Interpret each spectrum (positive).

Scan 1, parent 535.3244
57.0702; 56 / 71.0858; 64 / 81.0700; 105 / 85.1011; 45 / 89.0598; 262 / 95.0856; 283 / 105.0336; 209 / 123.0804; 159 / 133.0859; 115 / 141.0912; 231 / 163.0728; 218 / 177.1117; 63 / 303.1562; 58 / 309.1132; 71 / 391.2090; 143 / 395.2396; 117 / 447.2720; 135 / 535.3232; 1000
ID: Tentative composition C28H48NaO8+. This ion alone may not settle the call. Eluted at 498 s.
Annotated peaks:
m/z 57.0702 C4H9+
m/z 71.0858 C5H11+
m/z 81.0700 C6H9+
m/z 85.1011 C6H13+
m/z 95.0856 C7H11+
m/z 105.0336 C7H5O+
m/z 123.0804 C8H11O+
m/z 141.0912 C8H13O2+
m/z 163.0728 C8H12NaO2+
m/z 303.1562 C16H24NaO4+
m/z 391.2090 C20H32NaO6+
m/z 395.2396 C20H36NaO6+
m/z 447.2720 C24H40NaO6+
m/z 535.3232 C28H48NaO8+ (precursor)

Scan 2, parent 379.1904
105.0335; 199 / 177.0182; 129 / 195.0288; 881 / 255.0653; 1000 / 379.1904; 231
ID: Tentative composition C24H27O4+. Eluted at 488 s.
Annotated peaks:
m/z 105.0335 C7H5O+
m/z 177.0182 C9H5O4+
m/z 255.0653 C15H11O4+
m/z 379.1904 C24H27O4+ (precursor)

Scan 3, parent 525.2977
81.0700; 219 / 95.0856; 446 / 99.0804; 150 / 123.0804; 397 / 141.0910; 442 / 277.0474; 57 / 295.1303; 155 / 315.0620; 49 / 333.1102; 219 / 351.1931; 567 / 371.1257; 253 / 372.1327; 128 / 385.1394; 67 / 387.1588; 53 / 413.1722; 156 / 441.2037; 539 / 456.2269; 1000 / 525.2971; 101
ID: C33H42NaO4+; most likely C33H42O4 as [M+Na]+. No structure assigned. A better scan would help confirm this. Eluted at 498 s.
Annotated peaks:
m/z 81.0700 C6H9+
m/z 95.0856 C7H11+
m/z 99.0804 C6H11O+
m/z 123.0804 C8H11O+
m/z 141.0910 C8H13O2+
m/z 277.0474 C15H10NaO4+
m/z 295.1303 C17H20NaO3+
m/z 315.0620 C18H12NaO4+
m/z 333.1102 C19H18NaO4+
m/z 351.1931 C21H28NaO3+
m/z 371.1257 C22H20NaO4+
m/z 372.1327 C22H21NaO4+•
m/z 413.1722 C25H26NaO4+
m/z 441.2037 C27H30NaO4+
m/z 456.2269 C28H33NaO4+•
m/z 525.2971 C33H42NaO4+ (precursor)
Possible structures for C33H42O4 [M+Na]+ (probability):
7% Nemorosone, CC(C)=CCC1=C(O)C2(CC=C(C)C)CC(CC=C(C)C)C(C)(C)C(C(=O)c3ccccc3)(C1=O)C2=O
3% 7-epiclusianone, CC(C)=CCC1CC2(CC=C(C)C)C(=O)C(C(=O)c3ccccc3)=C(O)C(CC=C(C)C)(C2=O)C1(C)C
90% other

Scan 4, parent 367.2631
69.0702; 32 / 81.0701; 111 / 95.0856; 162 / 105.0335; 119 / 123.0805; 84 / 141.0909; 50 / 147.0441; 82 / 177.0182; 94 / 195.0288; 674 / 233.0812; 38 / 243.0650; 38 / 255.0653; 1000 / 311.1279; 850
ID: The ion is C25H35O2+. A better scan would help confirm this. Much of the strong signal is not assigned to this ion. Eluted at 488 s.

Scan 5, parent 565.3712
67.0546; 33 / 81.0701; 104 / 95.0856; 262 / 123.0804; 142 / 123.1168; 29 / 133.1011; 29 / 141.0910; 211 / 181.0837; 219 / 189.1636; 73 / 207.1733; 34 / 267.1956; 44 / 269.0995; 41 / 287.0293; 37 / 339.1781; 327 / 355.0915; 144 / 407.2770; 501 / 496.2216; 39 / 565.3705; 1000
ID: C30H54NaO8+; most likely C30H54O8 as [M+Na]+. No structure assigned. Eluted at 489 s.
Annotated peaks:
m/z 67.0546 C5H7+
m/z 81.0701 C6H9+
m/z 95.0856 C7H11+
m/z 123.0804 C8H11O+
m/z 123.1168 C9H15+
m/z 133.1011 C10H13+
m/z 141.0910 C8H13O2+
m/z 181.0837 C8H14NaO3+
m/z 189.1636 C14H21+
m/z 267.1956 C16H27O3+
m/z 269.0995 C11H18NaO6+
m/z 339.1781 C16H28NaO6+
m/z 407.2770 C22H40NaO5+
m/z 565.3705 C30H54NaO8+ (precursor)

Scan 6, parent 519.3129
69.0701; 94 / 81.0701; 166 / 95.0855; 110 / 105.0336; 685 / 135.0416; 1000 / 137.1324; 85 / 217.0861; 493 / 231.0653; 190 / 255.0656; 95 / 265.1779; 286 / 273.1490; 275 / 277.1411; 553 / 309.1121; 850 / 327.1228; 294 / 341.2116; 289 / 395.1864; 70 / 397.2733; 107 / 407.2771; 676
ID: Low-mass fragments fit 137.1324 C10H17+, 95.0855 C7H11+, 81.0701 C6H9+, 69.0701 C5H9+. No confident formula. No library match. Eluted at 494 s.

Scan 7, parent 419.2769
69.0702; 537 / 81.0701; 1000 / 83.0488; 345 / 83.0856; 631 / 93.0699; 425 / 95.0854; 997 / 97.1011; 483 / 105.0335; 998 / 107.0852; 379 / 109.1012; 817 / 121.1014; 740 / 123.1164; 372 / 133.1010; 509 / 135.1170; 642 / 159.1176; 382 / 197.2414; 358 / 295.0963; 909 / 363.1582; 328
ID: Low-mass fragments fit 133.1010 C10H13+, 123.1164 C9H15+, 109.1012 C8H13+, 107.0852 C8H11+, 97.1011 C7H13+, 95.0854 C7H11+, 93.0699 C7H9+, 83.0856 C6H11+, 83.0488 C5H7O+, 81.0701 C6H9+, 69.0702 C5H9+. Candidate ion formulas, none certain: C23H40NaO5+ 0.09. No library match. Eluted at 497 s.

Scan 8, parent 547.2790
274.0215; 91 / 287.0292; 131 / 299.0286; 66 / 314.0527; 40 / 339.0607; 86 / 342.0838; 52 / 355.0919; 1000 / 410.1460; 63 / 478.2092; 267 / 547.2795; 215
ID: Tentative composition C30H45KNaO5+. This ion alone may not settle the call. Eluted at 503 s.
Annotated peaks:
m/z 339.0607 C15H17KNaO5+
m/z 355.0919 C16H21KNaO5+
m/z 478.2092 C25H36KNaO5+•
m/z 547.2795 C30H45KNaO5+ (precursor)

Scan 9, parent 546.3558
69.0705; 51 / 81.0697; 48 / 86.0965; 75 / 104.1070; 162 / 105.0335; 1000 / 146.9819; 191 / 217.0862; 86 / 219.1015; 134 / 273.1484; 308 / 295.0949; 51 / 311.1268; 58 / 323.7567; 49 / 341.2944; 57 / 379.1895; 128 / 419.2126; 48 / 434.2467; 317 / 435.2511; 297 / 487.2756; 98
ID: Tentative composition C30H53KNO5+. This ion alone may not settle the call. Eluted at 497 s.
Annotated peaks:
m/z 69.0705 C5H9+
m/z 81.0697 C6H9+
m/z 86.0965 C5H12N+
m/z 104.1070 C5H14NO+
m/z 105.0335 C7H5O+
m/z 217.0862 C13H13O3+
m/z 219.1015 C13H15O3+
m/z 273.1484 C17H21O3+
m/z 295.0949 C13H20KO5+
m/z 435.2511 C23H40KO5+

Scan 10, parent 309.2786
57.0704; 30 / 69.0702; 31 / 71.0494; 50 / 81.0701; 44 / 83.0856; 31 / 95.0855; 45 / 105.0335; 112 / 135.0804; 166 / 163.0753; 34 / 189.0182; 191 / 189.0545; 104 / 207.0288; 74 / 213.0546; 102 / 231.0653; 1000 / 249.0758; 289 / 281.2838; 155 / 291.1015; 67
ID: The ion is C20H37O2+. A better scan would help confirm this. Much of the strong signal is not assigned to this ion. Eluted at 500 s.

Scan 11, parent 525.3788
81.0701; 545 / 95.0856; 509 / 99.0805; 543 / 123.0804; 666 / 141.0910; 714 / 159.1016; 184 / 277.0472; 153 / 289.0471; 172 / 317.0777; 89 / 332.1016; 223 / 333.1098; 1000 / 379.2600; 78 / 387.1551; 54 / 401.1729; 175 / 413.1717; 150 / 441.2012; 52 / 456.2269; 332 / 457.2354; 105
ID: Tentative composition C30H53O7+. This ion alone may not settle the call. Eluted at 490 s.
Annotated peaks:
m/z 81.0701 C6H9+
m/z 95.0856 C7H11+
m/z 99.0805 C6H11O+
m/z 123.0804 C8H11O+
m/z 141.0910 C8H13O2+
m/z 159.1016 C8H15O3+

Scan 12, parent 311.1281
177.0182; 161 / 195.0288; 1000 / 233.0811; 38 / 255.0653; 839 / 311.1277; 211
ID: The ion is C19H19O4+. May be an in-source fragment. Eluted at 502 s.

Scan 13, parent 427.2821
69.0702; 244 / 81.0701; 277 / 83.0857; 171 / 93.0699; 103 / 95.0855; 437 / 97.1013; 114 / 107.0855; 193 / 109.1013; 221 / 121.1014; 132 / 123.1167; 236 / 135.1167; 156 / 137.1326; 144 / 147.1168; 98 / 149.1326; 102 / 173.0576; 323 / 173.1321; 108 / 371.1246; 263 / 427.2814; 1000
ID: Low-mass fragments fit 173.1321 C13H17+, 149.1326 C11H17+, 147.1168 C11H15+, 137.1326 C10H17+, 123.1167 C9H15+, 109.1013 C8H13+, 107.0855 C8H11+, 97.1013 C7H13+, 95.0855 C7H11+, 93.0699 C7H9+, 83.0857 C6H11+, 81.0701 C6H9+, 69.0702 C5H9+. Candidate ion formulas, none certain: C20H44O7P+ 0.21. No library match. Eluted at 498 s.

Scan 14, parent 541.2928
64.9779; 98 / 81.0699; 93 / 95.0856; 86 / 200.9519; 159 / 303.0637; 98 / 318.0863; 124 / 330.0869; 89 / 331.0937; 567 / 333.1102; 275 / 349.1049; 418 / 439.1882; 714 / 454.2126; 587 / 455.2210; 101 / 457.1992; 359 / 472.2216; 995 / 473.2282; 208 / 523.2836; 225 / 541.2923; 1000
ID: Low-mass fragments fit 95.0856 C7H11+, 81.0699 C6H9+. Candidate ion formulas, none certain: C33H42NaO5+ 0.09. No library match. Eluted at 495 s.

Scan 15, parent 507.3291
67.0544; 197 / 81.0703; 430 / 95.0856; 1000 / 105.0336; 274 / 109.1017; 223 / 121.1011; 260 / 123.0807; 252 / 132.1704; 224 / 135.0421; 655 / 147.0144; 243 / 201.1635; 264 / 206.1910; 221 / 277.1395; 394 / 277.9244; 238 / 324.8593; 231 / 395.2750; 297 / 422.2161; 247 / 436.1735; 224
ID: Low-mass fragments fit 123.0807 C8H11O+, 109.1017 C8H13+, 95.0856 C7H11+, 81.0703 C6H9+, 67.0544 C5H7+. No confident formula. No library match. Eluted at 494 s.

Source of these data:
Source given for the study: environmental samples
Mass spectrometer: Q Exactive
Run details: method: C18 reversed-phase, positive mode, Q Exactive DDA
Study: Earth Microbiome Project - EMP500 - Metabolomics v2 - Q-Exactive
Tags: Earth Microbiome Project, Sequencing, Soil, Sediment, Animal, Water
